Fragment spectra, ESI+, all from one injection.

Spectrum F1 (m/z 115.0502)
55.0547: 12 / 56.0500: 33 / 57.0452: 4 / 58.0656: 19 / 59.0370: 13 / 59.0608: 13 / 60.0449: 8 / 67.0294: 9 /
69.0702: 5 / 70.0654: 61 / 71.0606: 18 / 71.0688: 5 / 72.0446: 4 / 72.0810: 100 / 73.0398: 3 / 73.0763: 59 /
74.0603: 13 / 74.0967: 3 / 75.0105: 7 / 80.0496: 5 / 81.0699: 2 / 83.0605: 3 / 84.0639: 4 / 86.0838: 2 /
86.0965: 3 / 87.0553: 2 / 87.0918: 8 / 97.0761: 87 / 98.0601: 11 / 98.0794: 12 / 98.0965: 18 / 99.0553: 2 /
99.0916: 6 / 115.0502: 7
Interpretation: Ion formula probably C4H7N2O2+. This spectrum alone may not be enough to confirm it. Much of the strong signal is not assigned to this ion. Retention time: 7.8 min.

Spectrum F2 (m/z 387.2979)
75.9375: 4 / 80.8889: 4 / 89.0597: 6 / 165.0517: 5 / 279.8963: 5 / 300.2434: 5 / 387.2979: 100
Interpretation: Ion formula probably C22H40N2NaO2+. This ion alone may not settle the call. Retention time: 4.1 min.

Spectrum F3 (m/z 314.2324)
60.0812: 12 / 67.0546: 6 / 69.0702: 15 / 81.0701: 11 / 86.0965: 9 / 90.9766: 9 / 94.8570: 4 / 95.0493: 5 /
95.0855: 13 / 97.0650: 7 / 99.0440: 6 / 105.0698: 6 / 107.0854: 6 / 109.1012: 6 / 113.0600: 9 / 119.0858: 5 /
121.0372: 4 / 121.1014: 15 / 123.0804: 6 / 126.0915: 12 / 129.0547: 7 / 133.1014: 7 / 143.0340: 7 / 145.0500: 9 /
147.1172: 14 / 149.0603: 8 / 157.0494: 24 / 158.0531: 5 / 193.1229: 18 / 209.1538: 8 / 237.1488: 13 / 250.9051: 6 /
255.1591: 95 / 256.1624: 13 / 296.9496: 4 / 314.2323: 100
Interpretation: Ion formula probably C17H32NO4+. Retention time: 3.6 min.
Peaks: 60.0812 = C3H10N+; 67.0546 = C5H7+; 69.0702 = C5H9+; 81.0701 = C6H9+; 86.0965 = C5H12N+; 95.0493 = C6H7O+; 95.0855 = C7H11+; 97.0650 = C6H9O+; 99.0440 = C5H7O2+; 105.0698 = C8H9+; 107.0854 = C8H11+; 109.1012 = C8H13+; 113.0600 = C6H9O2+; 119.0858 = C9H11+; 121.1014 = C9H13+; 123.0804 = C8H11O+; 126.0915 = C7H12NO+; 129.0547 = C6H9O3+; 133.1014 = C10H13+; 143.0340 = C6H7O4+; 145.0500 = C6H9O4+; 147.1172 = C11H15+; 149.0603 = C9H9O2+; 157.0494 = C7H9O4+; 209.1538 = C13H21O2+; 237.1488 = C14H21O3+ loss of C3H11NO; 255.1591 = C14H23O4+ loss of C3H9N; 314.2323 = C17H32NO4+ precursor

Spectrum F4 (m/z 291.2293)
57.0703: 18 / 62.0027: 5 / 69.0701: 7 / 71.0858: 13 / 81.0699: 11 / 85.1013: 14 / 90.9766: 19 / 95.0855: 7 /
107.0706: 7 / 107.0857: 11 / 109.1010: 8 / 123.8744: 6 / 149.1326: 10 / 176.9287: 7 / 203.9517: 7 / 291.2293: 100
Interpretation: C17H32NaO2+; most likely C17H32O2 as [M+Na]+. No structure assigned. This ion alone may not settle the call. Retention time: 5.7 min.
Peaks: 57.0703 = C4H9+; 69.0701 = C5H9+; 71.0858 = C5H11+; 81.0699 = C6H9+; 85.1013 = C6H13+; 95.0855 = C7H11+; 107.0857 = C8H11+; 109.1010 = C8H13+; 149.1326 = C11H17+; 291.2293 = C17H32NaO2+ precursor

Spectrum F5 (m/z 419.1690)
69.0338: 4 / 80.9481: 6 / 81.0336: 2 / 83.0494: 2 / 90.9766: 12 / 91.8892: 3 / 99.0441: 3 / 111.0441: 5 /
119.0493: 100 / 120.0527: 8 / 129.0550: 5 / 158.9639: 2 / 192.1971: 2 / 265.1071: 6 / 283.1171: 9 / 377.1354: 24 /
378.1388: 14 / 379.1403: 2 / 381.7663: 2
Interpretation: C22H27O8+; most likely C22H26O8 as [M+H]+. No structure assigned. Retention time: 4.2 min.
Peaks: 69.0338 = C4H5O+; 111.0441 = C6H7O2+; 119.0493 = C8H7O+; 129.0550 = C6H9O3+; 265.1071 = C14H17O5+; 283.1171 = C14H19O6+

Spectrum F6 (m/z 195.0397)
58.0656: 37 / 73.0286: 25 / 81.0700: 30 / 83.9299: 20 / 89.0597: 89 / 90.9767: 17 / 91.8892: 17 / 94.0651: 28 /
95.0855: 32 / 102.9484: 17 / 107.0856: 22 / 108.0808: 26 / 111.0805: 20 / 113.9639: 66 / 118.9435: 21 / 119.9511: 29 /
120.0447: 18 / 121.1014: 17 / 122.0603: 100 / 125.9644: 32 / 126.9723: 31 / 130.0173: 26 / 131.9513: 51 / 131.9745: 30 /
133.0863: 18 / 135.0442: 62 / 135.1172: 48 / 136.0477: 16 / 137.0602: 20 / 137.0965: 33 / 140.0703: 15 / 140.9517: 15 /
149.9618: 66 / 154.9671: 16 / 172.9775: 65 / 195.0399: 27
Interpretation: Low-mass fragments fit 89.0597 C4H9O2+, 73.0286 C3H5O2+. Retention time: 3.5 min.

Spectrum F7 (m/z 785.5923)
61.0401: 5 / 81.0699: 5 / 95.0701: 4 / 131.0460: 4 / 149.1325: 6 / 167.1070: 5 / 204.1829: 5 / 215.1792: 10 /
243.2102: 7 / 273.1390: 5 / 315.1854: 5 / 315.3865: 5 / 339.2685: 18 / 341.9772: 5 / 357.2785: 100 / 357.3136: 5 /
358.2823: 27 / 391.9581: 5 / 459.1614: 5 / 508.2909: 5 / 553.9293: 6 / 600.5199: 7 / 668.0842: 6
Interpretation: Ion formula C48H81O8+; adduct and structure open. A better scan would help confirm this. Retention time: 5.0 min.
Peaks: 81.0699 = C6H9+; 149.1325 = C11H17+; 167.1070 = C10H15O2+; 215.1792 = C16H23+; 243.2102 = C18H27+; 339.2685 = C24H35O+; 357.2785 = C24H37O2+
Candidates for C24H40O4 [2M+H]+, with the chance of each: Hyodeoxycholic acid, CC(CCC(=O)O)C1CCC2C3CC(O)C4CC(O)CCC4(C)C3CCC12C: 30%; ChenoDeoxyCholic acid, CC(CCC(=O)O)C1CCC2C3C(O)CC4CC(O)CCC4(C)C3CCC12C: 11%; CC(CCC(=O)O)C1CCC2C3CCC4CC(O)CCC4(C)C3C(O)CC12C: 3%; other: 56%

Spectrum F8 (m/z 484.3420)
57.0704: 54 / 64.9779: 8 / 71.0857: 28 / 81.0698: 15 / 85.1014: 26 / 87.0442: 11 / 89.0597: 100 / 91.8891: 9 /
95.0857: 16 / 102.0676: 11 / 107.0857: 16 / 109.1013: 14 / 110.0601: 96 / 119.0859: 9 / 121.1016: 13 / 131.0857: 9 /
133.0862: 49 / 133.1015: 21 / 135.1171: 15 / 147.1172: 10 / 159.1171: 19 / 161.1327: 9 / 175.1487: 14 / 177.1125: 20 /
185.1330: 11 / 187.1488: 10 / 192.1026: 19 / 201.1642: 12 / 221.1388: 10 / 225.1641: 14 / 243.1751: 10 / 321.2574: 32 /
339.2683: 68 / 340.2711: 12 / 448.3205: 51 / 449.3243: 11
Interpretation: Mass differences fit 2 H2O to 448.3205. Low-mass fragments fit 161.1327 C12H17+, 159.1171 C12H15+, 147.1172 C11H15+, 135.1171 C10H15+, 133.1015 C10H13+, 133.0862 C6H13O3+, 131.0857 C10H11+, 121.1016 C9H13+, 119.0859 C9H11+, 110.0601 C6H8NO+, 109.1013 C8H13+, 107.0857 C8H11+, 95.0857 C7H11+, 89.0597 C4H9O2+, 87.0442 C4H7O2+, 85.1014 C6H13+, 81.0698 C6H9+, 71.0857 C5H11+, 57.0704 C4H9+. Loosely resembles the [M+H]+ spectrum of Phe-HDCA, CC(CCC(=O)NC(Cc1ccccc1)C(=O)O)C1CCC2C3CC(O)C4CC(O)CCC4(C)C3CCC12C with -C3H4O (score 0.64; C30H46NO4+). Retention time: 5.5 min.

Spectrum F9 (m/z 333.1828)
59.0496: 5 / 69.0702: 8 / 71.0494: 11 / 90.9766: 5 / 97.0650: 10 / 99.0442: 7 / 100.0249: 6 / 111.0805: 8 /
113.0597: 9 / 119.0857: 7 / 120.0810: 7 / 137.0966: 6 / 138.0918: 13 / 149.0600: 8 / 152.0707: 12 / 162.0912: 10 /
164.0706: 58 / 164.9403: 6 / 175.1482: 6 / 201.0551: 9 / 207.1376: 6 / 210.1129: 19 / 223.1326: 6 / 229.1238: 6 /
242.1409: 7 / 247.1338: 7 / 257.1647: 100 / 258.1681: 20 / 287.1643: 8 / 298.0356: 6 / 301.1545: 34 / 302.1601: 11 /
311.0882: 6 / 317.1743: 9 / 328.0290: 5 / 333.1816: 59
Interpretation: Low-mass fragments fit 152.0707 C8H10NO2+, 138.0918 C8H12NO+, 137.0966 C9H13O+, 120.0810 C8H10N+, 119.0857 C9H11+, 113.0597 C6H9O2+, 111.0805 C7H11O+, 99.0442 C5H7O2+, 97.0650 C6H9O+, 71.0494 C4H7O+, 69.0702 C5H9+, 59.0496 C3H7O+. Retention time: 3.5 min.

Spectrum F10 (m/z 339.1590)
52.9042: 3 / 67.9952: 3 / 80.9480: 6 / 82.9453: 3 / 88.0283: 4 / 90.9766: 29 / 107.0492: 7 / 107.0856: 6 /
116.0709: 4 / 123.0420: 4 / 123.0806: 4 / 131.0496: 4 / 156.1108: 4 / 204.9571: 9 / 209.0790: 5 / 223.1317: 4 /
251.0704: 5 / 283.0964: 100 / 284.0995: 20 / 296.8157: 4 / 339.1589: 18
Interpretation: Ion formula probably C21H23O4+. Retention time: 4.2 min.
Peaks: 107.0492 = C7H7O+; 107.0856 = C8H11+; 131.0496 = C9H7O+; 251.0704 = C16H11O3+ loss of C5H12O; 283.0964 = C17H15O4+ loss of C4H8; 339.1589 = C21H23O4+ precursor

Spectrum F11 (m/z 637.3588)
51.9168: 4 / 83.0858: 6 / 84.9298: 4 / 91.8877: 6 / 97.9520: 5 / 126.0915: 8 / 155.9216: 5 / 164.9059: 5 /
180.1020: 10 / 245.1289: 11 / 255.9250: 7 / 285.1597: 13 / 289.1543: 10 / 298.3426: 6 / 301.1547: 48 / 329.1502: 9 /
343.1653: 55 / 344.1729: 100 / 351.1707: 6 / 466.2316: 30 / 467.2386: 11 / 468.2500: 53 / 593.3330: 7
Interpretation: Low-mass fragments fit 126.0915 C7H12NO+, 83.0858 C6H11+. Retention time: 3.4 min.

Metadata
Sample origin: Homo sapiens
MS platform: Q Exactive
Preparation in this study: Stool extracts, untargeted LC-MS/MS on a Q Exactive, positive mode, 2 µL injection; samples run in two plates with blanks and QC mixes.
Method: positive mode, Q Exactive
Material: stool
Clinical group: schizophrenia
Study: Schizophrenia and aging study
Accession: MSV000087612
